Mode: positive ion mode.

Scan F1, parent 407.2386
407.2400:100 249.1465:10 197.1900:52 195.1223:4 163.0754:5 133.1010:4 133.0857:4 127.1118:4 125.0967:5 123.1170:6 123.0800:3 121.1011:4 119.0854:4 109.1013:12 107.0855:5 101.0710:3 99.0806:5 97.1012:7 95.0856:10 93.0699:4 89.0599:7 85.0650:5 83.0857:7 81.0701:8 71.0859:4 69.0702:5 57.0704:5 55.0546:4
Tentative composition C21H36NaO6+. This ion alone may not settle the call. Retention time: 227 s.
Peaks: 407.2400: precursor | 249.1465: C13H22NaO3+ | 197.1900: C13H25O+ | 195.1223: C8H19O5+ | 163.0754: C10H11O2+ | 133.1010: C10H13+ | 127.1118: C8H15O+ | 125.0967: C8H13O+ | 123.1170: C9H15+ | 123.0800: C8H11O+ | 121.1011: C9H13+ | 119.0854: C9H11+ | 109.1013: C8H13+ | 107.0855: C8H11+ | 99.0806: C6H11O+ | 97.1012: C7H13+ | 95.0856: C7H11+ | 93.0699: C7H9+ | 85.0650: C5H9O+ | 83.0857: C6H11+ | 81.0701: C6H9+ | 71.0859: C5H11+ | 69.0702: C5H9+ | 57.0704: C4H9+ | 55.0546: C4H7+

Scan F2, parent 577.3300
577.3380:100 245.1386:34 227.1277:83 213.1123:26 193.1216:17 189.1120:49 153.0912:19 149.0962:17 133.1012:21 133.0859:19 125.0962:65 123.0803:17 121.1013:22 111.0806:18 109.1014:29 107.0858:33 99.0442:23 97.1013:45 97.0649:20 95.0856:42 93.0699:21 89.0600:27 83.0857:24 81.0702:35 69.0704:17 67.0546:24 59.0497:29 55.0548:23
Tentative composition C30H50NaO9+. This ion alone may not settle the call. Retention time: 221 s.
Peaks: 577.3380: precursor | 245.1386: C12H21O5+ | 227.1277: C12H19O4+ | 213.1123: C11H17O4+ | 193.1216: C12H17O2+ | 189.1120: C9H17O4+ | 153.0912: C9H13O2+ | 149.0962: C10H13O+ | 133.1012: C10H13+ | 133.0859: C6H13O3+ | 125.0962: C8H13O+ | 123.0803: C8H11O+ | 121.1013: C9H13+ | 111.0806: C7H11O+ | 109.1014: C8H13+ | 107.0858: C8H11+ | 99.0442: C5H7O2+ | 97.1013: C7H13+ | 97.0649: C6H9O+ | 95.0856: C7H11+ | 93.0699: C7H9+ | 89.0600: C4H9O2+ | 83.0857: C6H11+ | 81.0702: C6H9+ | 69.0704: C5H9+ | 67.0546: C5H7+ | 59.0497: C3H7O+ | 55.0548: C4H7+

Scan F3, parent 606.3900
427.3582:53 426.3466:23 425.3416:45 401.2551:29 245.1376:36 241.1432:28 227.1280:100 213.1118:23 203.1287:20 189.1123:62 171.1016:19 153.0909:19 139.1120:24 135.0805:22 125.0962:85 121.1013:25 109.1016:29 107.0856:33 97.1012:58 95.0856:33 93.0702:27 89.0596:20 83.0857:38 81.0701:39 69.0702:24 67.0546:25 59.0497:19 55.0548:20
Tentative composition C30H56NO11+. Retention time: 225 s.
Peaks: 427.3582: C29H47O2+ | 426.3466: C29H46O2+• | 425.3416: C29H45O2+ | 401.2551: C21H37O7+ | 245.1376: C12H21O5+ | 241.1432: C13H21O4+ | 227.1280: C12H19O4+ | 213.1118: C11H17O4+ | 203.1287: C10H19O4+ | 189.1123: C9H17O4+ | 171.1016: C9H15O3+ | 153.0909: C9H13O2+ | 139.1120: C9H15O+ | 135.0805: C9H11O+ | 125.0962: C8H13O+ | 121.1013: C9H13+ | 109.1016: C8H13+ | 107.0856: C8H11+ | 97.1012: C7H13+ | 95.0856: C7H11+ | 93.0702: C7H9+ | 89.0596: C4H9O2+ | 83.0857: C6H11+ | 81.0701: C6H9+ | 69.0702: C5H9+ | 67.0546: C5H7+ | 59.0497: C3H7O+ | 55.0548: C4H7+

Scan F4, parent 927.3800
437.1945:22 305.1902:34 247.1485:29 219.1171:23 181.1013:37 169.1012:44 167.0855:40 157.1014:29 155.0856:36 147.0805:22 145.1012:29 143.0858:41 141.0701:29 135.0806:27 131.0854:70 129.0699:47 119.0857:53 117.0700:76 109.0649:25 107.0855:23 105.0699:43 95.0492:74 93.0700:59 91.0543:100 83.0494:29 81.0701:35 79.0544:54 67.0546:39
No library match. No confident formula. Small ions: 169.1012 C13H13+, 157.1014 C12H13+, 155.0856 C12H11+, 145.1012 C11H13+, 143.0858 C11H11+, 141.0701 C11H9+, 131.0854 C10H11+, 129.0699 C10H9+, 119.0857 C9H11+, 117.0700 C9H9+, 107.0855 C8H11+, 105.0699 C8H9+, 93.0700 C7H9+, 91.0543 C7H7+, 81.0701 C6H9+, 79.0544 C6H7+, 67.0546 C5H7+. Possible markers: 91.0543 (benzyl or tropylium). Retention time: 222 s.

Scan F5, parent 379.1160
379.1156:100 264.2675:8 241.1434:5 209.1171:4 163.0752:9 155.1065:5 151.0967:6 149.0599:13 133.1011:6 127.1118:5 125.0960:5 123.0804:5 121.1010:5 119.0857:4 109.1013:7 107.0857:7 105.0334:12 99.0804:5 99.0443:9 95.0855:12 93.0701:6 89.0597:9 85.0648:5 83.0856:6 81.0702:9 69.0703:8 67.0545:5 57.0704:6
Ion C20H20NaO6+, likely [M+Na]+ of C20H20O6; structure open. Retention time: 220 s.
Peaks: 379.1156: precursor | 209.1171: C12H17O3+ | 163.0752: C10H11O2+ | 155.1065: C9H15O2+ | 149.0599: C9H9O2+ | 133.1011: C10H13+ | 127.1118: C8H15O+ | 125.0960: C8H13O+ | 123.0804: C8H11O+ | 121.1010: C9H13+ | 119.0857: C9H11+ | 109.1013: C8H13+ | 107.0857: C8H11+ | 105.0334: C7H5O+ | 99.0804: C6H11O+ | 99.0443: C5H7O2+ | 95.0855: C7H11+ | 93.0701: C7H9+ | 89.0597: C4H9O2+ | 85.0648: C5H9O+ | 83.0856: C6H11+ | 81.0702: C6H9+ | 69.0703: C5H9+ | 67.0545: C5H7+ | 57.0704: C4H9+

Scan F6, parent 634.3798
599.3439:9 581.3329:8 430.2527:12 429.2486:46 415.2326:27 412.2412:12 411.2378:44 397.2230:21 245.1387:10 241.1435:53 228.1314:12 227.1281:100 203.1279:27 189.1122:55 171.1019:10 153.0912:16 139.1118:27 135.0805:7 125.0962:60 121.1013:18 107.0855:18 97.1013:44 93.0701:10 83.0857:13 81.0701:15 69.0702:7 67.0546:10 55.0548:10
Tentative composition C31H56NO12+. Retention time: 227 s.
Peaks: 599.3439: C31H51O11+ (H2O + NH3 lost) | 581.3329: C31H49O10+ (2 H2O + NH3 lost) | 429.2486: C22H37O8+ | 415.2326: C21H35O8+ | 411.2378: C22H35O7+ | 397.2230: C21H33O7+ | 245.1387: C12H21O5+ | 241.1435: C13H21O4+ | 227.1281: C12H19O4+ | 203.1279: C10H19O4+ | 189.1122: C9H17O4+ | 171.1019: C9H15O3+ | 153.0912: C9H13O2+ | 139.1118: C9H15O+ | 135.0805: C9H11O+ | 125.0962: C8H13O+ | 121.1013: C9H13+ | 107.0855: C8H11+ | 97.1013: C7H13+ | 93.0701: C7H9+ | 83.0857: C6H11+ | 81.0701: C6H9+ | 69.0702: C5H9+ | 67.0546: C5H7+ | 55.0548: C4H7+

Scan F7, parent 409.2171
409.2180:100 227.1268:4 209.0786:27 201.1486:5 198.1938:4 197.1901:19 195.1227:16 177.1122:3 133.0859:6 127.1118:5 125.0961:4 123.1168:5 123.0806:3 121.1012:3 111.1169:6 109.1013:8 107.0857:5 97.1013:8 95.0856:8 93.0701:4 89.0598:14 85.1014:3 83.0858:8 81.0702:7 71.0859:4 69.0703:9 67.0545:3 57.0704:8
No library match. No confident formula. Small ions: 123.1168 C9H15+, 121.1012 C9H13+, 111.1169 C8H15+, 109.1013 C8H13+, 107.0857 C8H11+, 97.1013 C7H13+, 95.0856 C7H11+, 93.0701 C7H9+, 89.0598 C4H9O2+, 85.1014 C6H13+, 83.0858 C6H11+, 81.0702 C6H9+, 71.0859 C5H11+, 69.0703 C5H9+, 67.0545 C5H7+, 57.0704 C4H9+. Possible markers: 89.0598 (polyethylene glycol unit). Retention time: 226 s.

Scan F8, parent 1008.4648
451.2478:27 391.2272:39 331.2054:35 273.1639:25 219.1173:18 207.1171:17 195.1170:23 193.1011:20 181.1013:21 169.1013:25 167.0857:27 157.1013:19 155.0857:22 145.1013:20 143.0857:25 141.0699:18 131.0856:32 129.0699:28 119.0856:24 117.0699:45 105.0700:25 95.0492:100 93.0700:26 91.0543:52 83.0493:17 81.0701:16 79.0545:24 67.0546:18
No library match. No confident formula. Small ions: 169.1013 C13H13+, 157.1013 C12H13+, 155.0857 C12H11+, 145.1013 C11H13+, 143.0857 C11H11+, 141.0699 C11H9+, 131.0856 C10H11+, 129.0699 C10H9+, 119.0856 C9H11+, 117.0699 C9H9+, 105.0700 C8H9+, 93.0700 C7H9+, 91.0543 C7H7+, 81.0701 C6H9+, 79.0545 C6H7+, 67.0546 C5H7+. Possible markers: 91.0543 (benzyl or tropylium). Retention time: 226 s.

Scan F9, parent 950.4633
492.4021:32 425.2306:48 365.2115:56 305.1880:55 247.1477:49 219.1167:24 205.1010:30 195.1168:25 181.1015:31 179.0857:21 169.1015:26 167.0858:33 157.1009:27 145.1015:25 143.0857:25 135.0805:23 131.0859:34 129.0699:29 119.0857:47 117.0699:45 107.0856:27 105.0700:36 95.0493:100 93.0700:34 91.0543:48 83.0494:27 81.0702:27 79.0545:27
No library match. No confident formula. Small ions: 169.1015 C13H13+, 157.1009 C12H13+, 145.1015 C11H13+, 143.0857 C11H11+, 131.0859 C10H11+, 129.0699 C10H9+, 119.0857 C9H11+, 117.0699 C9H9+, 107.0856 C8H11+, 105.0700 C8H9+, 93.0700 C7H9+, 91.0543 C7H7+, 81.0702 C6H9+, 79.0545 C6H7+. Possible markers: 91.0543 (benzyl or tropylium). Retention time: 221 s.

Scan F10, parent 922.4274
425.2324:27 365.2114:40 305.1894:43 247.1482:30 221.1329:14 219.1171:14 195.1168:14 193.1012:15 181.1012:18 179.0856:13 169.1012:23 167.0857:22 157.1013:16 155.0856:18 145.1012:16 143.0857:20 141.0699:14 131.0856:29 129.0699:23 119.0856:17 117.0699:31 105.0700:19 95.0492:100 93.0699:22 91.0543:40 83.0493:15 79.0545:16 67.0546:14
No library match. No confident formula. Small ions: 169.1012 C13H13+, 157.1013 C12H13+, 155.0856 C12H11+, 145.1012 C11H13+, 143.0857 C11H11+, 141.0699 C11H9+, 131.0856 C10H11+, 129.0699 C10H9+, 119.0856 C9H11+, 117.0699 C9H9+, 105.0700 C8H9+, 93.0699 C7H9+, 91.0543 C7H7+, 79.0545 C6H7+, 67.0546 C5H7+. Possible markers: 91.0543 (benzyl or tropylium). Retention time: 221 s.

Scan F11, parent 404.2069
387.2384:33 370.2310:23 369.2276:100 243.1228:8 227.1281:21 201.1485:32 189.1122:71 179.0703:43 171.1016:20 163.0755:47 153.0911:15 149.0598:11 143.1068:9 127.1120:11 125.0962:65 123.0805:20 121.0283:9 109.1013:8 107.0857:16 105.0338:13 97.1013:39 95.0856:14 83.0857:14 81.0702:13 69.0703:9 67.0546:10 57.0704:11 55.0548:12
Ion C22H30NO6+, likely [M+NH4]+ of C22H26O6; structure open. This scan alone may not settle the call. Retention time: 224 s.
Peaks: 243.1228: C12H19O5+ | 227.1281: C12H19O4+ | 201.1485: C11H21O3+ | 189.1122: C9H17O4+ | 179.0703: C10H11O3+ | 171.1016: C9H15O3+ | 163.0755: C10H11O2+ | 153.0911: C9H13O2+ | 149.0598: C9H9O2+ | 143.1068: C8H15O2+ | 127.1120: C8H15O+ | 125.0962: C8H13O+ | 123.0805: C8H11O+ | 121.0283: C7H5O2+ | 109.1013: C8H13+ | 107.0857: C8H11+ | 105.0338: C7H5O+ | 97.1013: C7H13+ | 95.0856: C7H11+ | 83.0857: C6H11+ | 81.0702: C6H9+ | 69.0703: C5H9+ | 67.0546: C5H7+ | 57.0704: C4H9+ | 55.0548: C4H7+

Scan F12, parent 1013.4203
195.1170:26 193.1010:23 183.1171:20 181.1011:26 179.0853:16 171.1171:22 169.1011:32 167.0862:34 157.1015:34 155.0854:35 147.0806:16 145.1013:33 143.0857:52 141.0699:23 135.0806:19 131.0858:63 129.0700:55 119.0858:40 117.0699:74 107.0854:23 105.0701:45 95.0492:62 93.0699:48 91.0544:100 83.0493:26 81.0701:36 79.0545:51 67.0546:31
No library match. No confident formula. Small ions: 171.1171 C13H15+, 169.1011 C13H13+, 157.1015 C12H13+, 155.0854 C12H11+, 145.1013 C11H13+, 143.0857 C11H11+, 141.0699 C11H9+, 131.0858 C10H11+, 129.0700 C10H9+, 119.0858 C9H11+, 117.0699 C9H9+, 107.0854 C8H11+, 105.0701 C8H9+, 93.0699 C7H9+, 91.0544 C7H7+, 81.0701 C6H9+, 79.0545 C6H7+, 67.0546 C5H7+. Possible markers: 91.0544 (benzyl or tropylium). Retention time: 226 s.

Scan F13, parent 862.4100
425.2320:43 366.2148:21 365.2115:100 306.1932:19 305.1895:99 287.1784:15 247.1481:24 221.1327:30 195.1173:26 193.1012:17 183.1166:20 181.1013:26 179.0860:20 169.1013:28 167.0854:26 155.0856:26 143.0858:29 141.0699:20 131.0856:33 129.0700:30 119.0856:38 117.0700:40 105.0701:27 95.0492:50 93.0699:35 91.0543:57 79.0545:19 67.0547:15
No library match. No confident formula. Small ions: 169.1013 C13H13+, 155.0856 C12H11+, 143.0858 C11H11+, 141.0699 C11H9+, 131.0856 C10H11+, 129.0700 C10H9+, 119.0856 C9H11+, 117.0700 C9H9+, 105.0701 C8H9+, 93.0699 C7H9+, 91.0543 C7H7+, 79.0545 C6H7+, 67.0547 C5H7+. Possible markers: 91.0543 (benzyl or tropylium). Retention time: 220 s.

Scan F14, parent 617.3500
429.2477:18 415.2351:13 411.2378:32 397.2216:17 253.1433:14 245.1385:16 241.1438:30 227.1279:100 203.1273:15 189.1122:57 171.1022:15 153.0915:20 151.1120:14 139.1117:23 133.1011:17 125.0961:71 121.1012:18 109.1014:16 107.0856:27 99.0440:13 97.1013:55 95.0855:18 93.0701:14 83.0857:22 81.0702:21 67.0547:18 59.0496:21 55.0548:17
Tentative composition C31H53O12+. Retention time: 227 s.
Peaks: 429.2477: C22H37O8+ | 415.2351: C21H35O8+ | 411.2378: C22H35O7+ | 397.2216: C21H33O7+ | 253.1433: C14H21O4+ | 245.1385: C12H21O5+ | 241.1438: C13H21O4+ | 227.1279: C12H19O4+ | 203.1273: C10H19O4+ | 189.1122: C9H17O4+ | 171.1022: C9H15O3+ | 153.0915: C9H13O2+ | 151.1120: C10H15O+ | 139.1117: C9H15O+ | 133.1011: C10H13+ | 125.0961: C8H13O+ | 121.1012: C9H13+ | 109.1014: C8H13+ | 107.0856: C8H11+ | 99.0440: C5H7O2+ | 97.1013: C7H13+ | 95.0855: C7H11+ | 93.0701: C7H9+ | 83.0857: C6H11+ | 81.0702: C6H9+ | 67.0547: C5H7+ | 59.0496: C3H7O+ | 55.0548: C4H7+

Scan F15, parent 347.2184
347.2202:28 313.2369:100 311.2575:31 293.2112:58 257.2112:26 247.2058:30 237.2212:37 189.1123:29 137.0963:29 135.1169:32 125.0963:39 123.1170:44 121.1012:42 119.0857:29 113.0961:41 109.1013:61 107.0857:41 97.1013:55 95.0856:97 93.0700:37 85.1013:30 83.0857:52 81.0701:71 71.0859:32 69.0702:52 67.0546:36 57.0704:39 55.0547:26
Ion C19H32NaO4+, likely [M+Na]+ of C19H32O4; structure open. This scan alone may not settle the call. Retention time: 225 s.
Peaks: 347.2202: precursor | 257.2112: C15H29O3+ (C4H3NaO lost) | 247.2058: C17H27O+ | 237.2212: C16H29O+ | 189.1123: C9H17O4+ | 137.0963: C9H13O+ | 135.1169: C10H15+ | 125.0963: C8H13O+ | 123.1170: C9H15+ | 121.1012: C9H13+ | 119.0857: C9H11+ | 113.0961: C7H13O+ | 109.1013: C8H13+ | 107.0857: C8H11+ | 97.1013: C7H13+ | 95.0856: C7H11+ | 93.0700: C7H9+ | 85.1013: C6H13+ | 83.0857: C6H11+ | 81.0701: C6H9+ | 71.0859: C5H11+ | 69.0702: C5H9+ | 67.0546: C5H7+ | 57.0704: C4H9+ | 55.0547: C4H7+

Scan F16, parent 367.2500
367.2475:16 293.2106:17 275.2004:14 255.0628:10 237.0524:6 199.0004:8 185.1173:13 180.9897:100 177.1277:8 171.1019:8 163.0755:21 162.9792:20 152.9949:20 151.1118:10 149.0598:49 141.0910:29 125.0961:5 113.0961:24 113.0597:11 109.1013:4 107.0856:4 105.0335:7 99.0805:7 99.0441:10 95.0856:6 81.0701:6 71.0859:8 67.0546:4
Ion C21H35O5+, likely [M+H]+ of C21H34O5; structure open. This scan alone may not settle the call. Retention time: 223 s.
Peaks: 367.2475: precursor | 293.2106: C18H29O3+ (C3H6O2 lost) | 275.2004: C18H27O2+ (C3H8O3 lost) | 185.1173: C10H17O3+ | 177.1277: C12H17O+ | 171.1019: C9H15O3+ | 163.0755: C10H11O2+ | 151.1118: C10H15O+ | 149.0598: C9H9O2+ | 141.0910: C8H13O2+ | 125.0961: C8H13O+ | 113.0961: C7H13O+ | 113.0597: C6H9O2+ | 107.0856: C8H11+ | 105.0335: C7H5O+ | 99.0805: C6H11O+ | 99.0441: C5H7O2+ | 95.0856: C7H11+ | 81.0701: C6H9+ | 71.0859: C5H11+ | 67.0546: C5H7+

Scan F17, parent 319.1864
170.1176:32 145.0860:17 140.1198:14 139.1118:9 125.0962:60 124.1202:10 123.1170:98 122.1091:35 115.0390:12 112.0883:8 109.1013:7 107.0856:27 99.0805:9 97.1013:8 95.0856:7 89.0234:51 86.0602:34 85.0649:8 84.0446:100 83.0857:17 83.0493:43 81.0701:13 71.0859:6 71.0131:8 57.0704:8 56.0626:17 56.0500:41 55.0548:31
Ion C14H27N2O6+, likely [M+NH4]+ of C14H23NO6; structure open. This ion alone may not settle the call. Retention time: 225 s.
Peaks: 170.1176: C9H16NO2+ | 145.0860: C7H13O3+ | 139.1118: C9H15O+ | 125.0962: C8H13O+ | 123.1170: C9H15+ | 115.0390: C5H7O3+ | 109.1013: C8H13+ | 107.0856: C8H11+ | 99.0805: C6H11O+ | 97.1013: C7H13+ | 95.0856: C7H11+ | 89.0234: C3H5O3+ | 86.0602: C4H8NO+ | 85.0649: C5H9O+ | 84.0446: C4H6NO+ | 83.0857: C6H11+ | 83.0493: C5H7O+ | 81.0701: C6H9+ | 71.0859: C5H11+ | 71.0131: C3H3O2+ | 57.0704: C4H9+ | 56.0500: C3H6N+ | 55.0548: C4H7+

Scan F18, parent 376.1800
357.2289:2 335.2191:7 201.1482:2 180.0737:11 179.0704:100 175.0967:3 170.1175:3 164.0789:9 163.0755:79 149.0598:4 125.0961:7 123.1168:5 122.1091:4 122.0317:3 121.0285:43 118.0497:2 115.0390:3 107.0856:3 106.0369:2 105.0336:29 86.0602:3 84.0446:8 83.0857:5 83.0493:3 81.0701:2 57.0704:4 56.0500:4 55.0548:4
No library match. No confident formula. Small ions: 123.1168 C9H15+, 84.0446 C4H6NO+, 83.0857 C6H11+. Retention time: 225 s.

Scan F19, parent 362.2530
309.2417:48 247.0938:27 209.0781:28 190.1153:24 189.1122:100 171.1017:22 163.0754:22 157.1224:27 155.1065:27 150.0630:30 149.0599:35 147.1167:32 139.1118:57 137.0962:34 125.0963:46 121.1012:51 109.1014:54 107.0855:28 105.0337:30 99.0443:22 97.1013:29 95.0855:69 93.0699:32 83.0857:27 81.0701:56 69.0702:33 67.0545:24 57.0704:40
Ion C18H36NO6+, likely [M+NH4]+ of C18H32O6; structure open. Retention time: 222 s.
Peaks: 189.1122: C9H17O4+ | 171.1017: C9H15O3+ | 163.0754: C10H11O2+ | 157.1224: C9H17O2+ | 155.1065: C9H15O2+ | 149.0599: C9H9O2+ | 147.1167: C11H15+ | 139.1118: C9H15O+ | 137.0962: C9H13O+ | 125.0963: C8H13O+ | 121.1012: C9H13+ | 109.1014: C8H13+ | 107.0855: C8H11+ | 105.0337: C7H5O+ | 99.0443: C5H7O2+ | 97.1013: C7H13+ | 95.0855: C7H11+ | 93.0699: C7H9+ | 83.0857: C6H11+ | 81.0701: C6H9+ | 69.0702: C5H9+ | 67.0545: C5H7+ | 57.0704: C4H9+

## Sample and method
Organism or sample type: Homo sapiens
Acquired on: Q Exactive
Material: feces
Extract: ethanol-water (9:1)
Method: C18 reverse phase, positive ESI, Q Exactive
Time: day 3
Tags: SEED, untargeted metabolomics, fecal
Accession: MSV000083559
